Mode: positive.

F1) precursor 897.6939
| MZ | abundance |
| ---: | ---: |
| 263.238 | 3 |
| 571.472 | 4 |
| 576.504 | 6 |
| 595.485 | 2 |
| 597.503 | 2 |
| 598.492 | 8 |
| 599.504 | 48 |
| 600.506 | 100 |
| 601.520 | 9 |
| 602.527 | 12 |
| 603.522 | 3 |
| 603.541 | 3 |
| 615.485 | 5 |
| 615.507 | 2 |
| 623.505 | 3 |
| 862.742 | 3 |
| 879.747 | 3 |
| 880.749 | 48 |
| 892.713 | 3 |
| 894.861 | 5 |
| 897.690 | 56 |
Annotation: Ion formula probably C57H94NaO6+. Eluted at 588 s.

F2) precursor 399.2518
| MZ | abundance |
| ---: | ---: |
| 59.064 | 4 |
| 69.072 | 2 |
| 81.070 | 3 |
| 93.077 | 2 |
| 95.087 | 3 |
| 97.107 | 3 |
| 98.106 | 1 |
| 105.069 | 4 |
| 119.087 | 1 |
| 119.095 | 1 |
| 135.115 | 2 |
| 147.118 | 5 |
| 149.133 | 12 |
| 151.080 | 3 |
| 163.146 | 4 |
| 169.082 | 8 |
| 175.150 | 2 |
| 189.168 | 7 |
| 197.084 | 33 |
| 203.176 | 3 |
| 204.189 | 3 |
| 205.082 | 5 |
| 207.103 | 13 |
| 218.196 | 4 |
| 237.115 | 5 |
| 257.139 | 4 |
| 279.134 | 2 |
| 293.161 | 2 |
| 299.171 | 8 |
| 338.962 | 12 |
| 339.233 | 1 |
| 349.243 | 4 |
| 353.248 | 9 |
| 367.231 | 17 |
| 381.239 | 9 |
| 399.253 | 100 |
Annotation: Ion formula probably C18H40O7P+. This scan alone may not settle the call. Eluted at 569 s.

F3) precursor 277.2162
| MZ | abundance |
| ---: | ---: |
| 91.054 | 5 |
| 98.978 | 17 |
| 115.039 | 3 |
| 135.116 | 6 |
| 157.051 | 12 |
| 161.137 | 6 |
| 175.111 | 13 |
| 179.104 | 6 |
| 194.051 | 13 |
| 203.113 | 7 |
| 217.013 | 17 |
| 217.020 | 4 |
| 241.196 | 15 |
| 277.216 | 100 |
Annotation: Ion formula probably C18H29O2+. This scan alone may not settle the call. Eluted at 567 s.

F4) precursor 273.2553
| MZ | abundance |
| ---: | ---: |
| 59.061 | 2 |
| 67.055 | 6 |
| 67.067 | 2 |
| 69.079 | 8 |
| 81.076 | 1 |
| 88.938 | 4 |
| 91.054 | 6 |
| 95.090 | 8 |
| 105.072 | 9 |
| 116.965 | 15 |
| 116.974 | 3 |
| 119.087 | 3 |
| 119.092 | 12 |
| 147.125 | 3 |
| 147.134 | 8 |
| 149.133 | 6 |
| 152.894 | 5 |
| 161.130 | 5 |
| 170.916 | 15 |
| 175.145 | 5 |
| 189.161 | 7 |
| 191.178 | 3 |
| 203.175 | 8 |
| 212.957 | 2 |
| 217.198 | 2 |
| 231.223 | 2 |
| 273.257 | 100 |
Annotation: Low-mass fragments fit 67.055 C5H7+, 59.061 C2H7N2+. Eluted at 635 s.

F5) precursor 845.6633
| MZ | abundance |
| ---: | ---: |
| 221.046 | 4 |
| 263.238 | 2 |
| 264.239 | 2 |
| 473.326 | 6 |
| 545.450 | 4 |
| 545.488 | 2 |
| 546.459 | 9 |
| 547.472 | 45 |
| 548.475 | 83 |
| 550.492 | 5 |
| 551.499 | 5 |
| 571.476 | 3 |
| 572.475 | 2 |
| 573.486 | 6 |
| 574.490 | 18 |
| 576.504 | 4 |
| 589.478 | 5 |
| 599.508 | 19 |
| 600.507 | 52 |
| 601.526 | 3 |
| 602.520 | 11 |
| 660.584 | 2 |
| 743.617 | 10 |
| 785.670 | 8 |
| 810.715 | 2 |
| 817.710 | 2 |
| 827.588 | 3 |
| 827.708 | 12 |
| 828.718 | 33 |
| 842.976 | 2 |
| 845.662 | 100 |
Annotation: Ion formula probably C53H90NaO6+. Eluted at 580 s.
Assigned peaks: 551.499 C33H68NaO4+; 589.478 C35H66NaO5+; 599.508 C39H67O4+; 785.670 C50H89O6+; 845.662 C53H90NaO6+ precursor

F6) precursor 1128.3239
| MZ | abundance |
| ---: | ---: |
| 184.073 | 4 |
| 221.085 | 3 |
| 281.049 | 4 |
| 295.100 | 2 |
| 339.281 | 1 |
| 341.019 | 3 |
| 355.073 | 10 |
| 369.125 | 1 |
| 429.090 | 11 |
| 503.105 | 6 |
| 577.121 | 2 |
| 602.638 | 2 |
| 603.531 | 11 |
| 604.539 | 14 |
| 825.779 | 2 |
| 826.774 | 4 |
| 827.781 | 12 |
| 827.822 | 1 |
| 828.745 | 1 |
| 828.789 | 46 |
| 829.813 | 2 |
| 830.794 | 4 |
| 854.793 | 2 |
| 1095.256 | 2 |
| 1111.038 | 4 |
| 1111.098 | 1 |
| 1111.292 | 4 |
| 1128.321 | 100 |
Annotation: Reads as siloxane background ion. This scan alone may not settle the call. Estimated probability 0.93. Eluted at 609 s.

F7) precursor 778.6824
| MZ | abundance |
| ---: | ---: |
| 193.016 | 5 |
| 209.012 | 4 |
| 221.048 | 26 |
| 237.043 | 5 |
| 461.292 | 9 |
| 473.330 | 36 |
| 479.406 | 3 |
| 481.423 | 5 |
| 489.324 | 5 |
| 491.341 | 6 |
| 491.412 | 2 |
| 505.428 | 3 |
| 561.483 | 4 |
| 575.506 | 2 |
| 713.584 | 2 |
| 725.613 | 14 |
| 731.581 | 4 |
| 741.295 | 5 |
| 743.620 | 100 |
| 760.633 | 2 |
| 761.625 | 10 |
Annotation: Ion formula probably C48H90NO6+. What was isolated is the M+2 isotope of that ion. Eluted at 573 s.

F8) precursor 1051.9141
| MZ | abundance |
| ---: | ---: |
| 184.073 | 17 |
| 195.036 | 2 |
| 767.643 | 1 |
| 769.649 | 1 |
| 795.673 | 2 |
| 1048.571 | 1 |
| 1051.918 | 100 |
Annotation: Ion formula probably C63H124N2O7P+. Eluted at 601 s.
Assigned peaks: 184.073 C5H15NO4P+; 767.643 C45H88N2O5P+; 769.649 C46H90O6P+; 795.673 C47H92N2O5P+; 1051.918 C63H124N2O7P+ precursor

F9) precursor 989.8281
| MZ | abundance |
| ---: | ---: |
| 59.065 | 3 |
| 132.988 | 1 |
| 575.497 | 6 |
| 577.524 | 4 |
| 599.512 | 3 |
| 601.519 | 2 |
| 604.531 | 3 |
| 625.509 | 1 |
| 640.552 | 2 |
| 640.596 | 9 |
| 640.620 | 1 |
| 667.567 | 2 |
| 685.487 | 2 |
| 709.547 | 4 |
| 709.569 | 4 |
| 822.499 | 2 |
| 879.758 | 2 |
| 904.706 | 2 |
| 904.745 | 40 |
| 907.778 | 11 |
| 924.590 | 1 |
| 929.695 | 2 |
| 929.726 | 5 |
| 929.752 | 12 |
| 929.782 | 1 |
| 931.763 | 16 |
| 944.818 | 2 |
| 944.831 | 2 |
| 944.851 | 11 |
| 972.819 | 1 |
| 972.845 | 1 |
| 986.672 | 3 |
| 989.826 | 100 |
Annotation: Ion formula probably C63H109N2O6+. This ion alone may not settle the call. Estimated probability 0.67. Eluted at 624 s.
Assigned peaks: 604.531 C38H70NO4+; 640.552 C38H74NO6+; 640.596 C47H76+•; 667.567 C44H75O4+; 904.745 C58H98NO6+; 907.778 C59H103O6+; 929.752 C60H99NO6+•; 931.763 C60H101NO6+•; 989.826 C63H109N2O6+ precursor

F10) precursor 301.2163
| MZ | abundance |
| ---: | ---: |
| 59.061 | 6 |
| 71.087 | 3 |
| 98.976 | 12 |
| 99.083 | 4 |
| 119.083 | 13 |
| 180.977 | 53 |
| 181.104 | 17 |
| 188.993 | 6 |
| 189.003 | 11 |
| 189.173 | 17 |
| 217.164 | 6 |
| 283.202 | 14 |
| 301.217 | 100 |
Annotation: Ion formula probably C20H29O2+. This scan alone may not settle the call. Eluted at 564 s.

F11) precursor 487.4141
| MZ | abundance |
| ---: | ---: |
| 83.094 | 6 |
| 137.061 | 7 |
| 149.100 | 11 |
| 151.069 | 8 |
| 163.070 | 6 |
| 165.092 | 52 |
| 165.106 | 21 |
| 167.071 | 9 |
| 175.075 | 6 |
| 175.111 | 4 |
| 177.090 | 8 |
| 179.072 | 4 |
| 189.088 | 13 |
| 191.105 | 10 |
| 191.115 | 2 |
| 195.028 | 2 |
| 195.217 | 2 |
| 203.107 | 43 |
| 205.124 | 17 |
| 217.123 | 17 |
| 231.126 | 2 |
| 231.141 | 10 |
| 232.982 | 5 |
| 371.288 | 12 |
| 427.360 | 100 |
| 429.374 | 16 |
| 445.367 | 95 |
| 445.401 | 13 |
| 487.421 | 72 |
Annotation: Mass differences fit C2H2O to 445.401, C3H6 to 445.367. Tentative formulas, best first: C32H55O3+ (54% of fragment height). If right, neutral C32H54O3, [M+H]+. If C32H55O3+: fragment formulas: 445.367 C29H49O3+, 429.374 C29H49O2+, 427.360 C29H47O2+, 217.123 C14H17O2+, 203.107 C13H15O2+, 175.111 C12H15O+, 175.075 C11H11O2+, 167.071 C9H11O3+, 165.092 C10H13O2+. Eluted at 592 s.

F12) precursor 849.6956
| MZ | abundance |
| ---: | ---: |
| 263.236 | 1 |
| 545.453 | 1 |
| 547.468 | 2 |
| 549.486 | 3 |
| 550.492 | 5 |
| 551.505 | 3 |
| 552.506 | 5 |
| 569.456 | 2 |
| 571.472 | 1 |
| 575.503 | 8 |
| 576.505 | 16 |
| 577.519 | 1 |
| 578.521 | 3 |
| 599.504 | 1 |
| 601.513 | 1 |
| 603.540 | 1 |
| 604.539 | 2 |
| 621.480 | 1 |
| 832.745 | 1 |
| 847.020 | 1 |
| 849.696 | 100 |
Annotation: The ion is C53H94NaO6+. Likely class: Glycerolipids. This ion alone may not settle the call. Estimated probability 0.92. Eluted at 600 s.
Assigned peaks: 547.468 C33H64NaO4+; 849.696 C53H94NaO6+ precursor

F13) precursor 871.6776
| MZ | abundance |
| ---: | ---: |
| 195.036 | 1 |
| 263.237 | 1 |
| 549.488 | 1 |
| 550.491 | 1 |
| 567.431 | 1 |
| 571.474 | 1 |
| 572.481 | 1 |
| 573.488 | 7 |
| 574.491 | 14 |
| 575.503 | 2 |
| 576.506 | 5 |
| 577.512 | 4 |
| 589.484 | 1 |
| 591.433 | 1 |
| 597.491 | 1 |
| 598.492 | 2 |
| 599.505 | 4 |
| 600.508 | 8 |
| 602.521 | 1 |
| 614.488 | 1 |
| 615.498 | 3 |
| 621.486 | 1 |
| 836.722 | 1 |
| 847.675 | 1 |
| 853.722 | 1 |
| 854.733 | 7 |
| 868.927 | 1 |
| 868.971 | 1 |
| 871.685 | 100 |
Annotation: Ion formula probably C57H91O6+. This scan alone may not settle the call. Eluted at 585 s.

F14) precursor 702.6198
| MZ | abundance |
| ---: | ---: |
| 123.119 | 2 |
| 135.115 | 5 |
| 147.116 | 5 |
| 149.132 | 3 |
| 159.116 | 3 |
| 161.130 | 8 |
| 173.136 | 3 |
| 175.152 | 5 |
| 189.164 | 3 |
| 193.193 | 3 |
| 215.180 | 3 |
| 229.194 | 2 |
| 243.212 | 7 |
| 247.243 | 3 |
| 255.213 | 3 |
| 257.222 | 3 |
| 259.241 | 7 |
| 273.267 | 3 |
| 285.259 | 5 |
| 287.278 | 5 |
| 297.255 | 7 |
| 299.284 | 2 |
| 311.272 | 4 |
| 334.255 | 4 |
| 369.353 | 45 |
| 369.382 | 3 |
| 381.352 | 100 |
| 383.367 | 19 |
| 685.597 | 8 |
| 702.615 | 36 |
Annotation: Likely SE 28:2/20:4, CCC=CCC=CCC=CCC=CCCCCCCC(=O)OC1CCC2(C)C(=CCC3C2CCC2(C)C(C(C)C=CC(C)C(C)C)CCC32)C1 or a close isomer (C48H76O2, [M+NH4]+). Likely class: Steroids and steroid derivatives. Estimated probability 0.71. Eluted at 630 s.
Assigned peaks: 147.116 C11H15+; 243.212 C18H27+; 259.241 C19H31+; 285.259 C21H33+; 334.255 C24H32N+; 369.353 C27H45+; 381.352 C28H45+; 383.367 C28H47+; 702.615 C48H80NO2+ precursor
Candidates for C48H76O2 [M+NH4]+, with the chance of each: SE 28:2/20:4, CCC=CCC=CCC=CCC=CCCCCCCC(=O)OC1CCC2(C)C(=CCC3C2CCC2(C)C(C(C)C=CC(C)C(C)C)CCC32)C1, p=71%; CCC=CCC=CCC=CCC=CCCCCCC(=O)OC1CCC2(C)C(=CCC3C2CCC2(C)C(C(C)C=CC(CC)C(C)C)CCC32)C1, p=3%; something else, p=26%

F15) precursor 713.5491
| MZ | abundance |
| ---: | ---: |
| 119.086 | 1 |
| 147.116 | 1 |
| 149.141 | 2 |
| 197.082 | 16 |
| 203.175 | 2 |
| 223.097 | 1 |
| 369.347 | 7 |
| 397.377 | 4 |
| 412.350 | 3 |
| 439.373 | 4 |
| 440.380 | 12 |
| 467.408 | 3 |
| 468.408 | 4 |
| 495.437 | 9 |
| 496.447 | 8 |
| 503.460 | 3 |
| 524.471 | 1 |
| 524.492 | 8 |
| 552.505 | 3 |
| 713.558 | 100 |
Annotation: Low-mass fragments fit 149.141 C5H17N4O+, 147.116 C11H15+, 119.086 C9H11+. Eluted at 570 s.

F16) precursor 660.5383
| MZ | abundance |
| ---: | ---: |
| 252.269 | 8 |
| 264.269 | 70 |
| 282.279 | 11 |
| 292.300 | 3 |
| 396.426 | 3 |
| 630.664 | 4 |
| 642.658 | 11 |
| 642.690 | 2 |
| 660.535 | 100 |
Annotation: Tentative formulas, best first: C44H70NO3+ (64% of fragment height). Eluted at 557 s.

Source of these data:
Study organism: Homo sapiens/Rattus norvegicus
Study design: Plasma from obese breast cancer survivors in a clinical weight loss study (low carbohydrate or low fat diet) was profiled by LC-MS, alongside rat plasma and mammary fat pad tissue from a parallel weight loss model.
Method: QTOF positive mode
Title: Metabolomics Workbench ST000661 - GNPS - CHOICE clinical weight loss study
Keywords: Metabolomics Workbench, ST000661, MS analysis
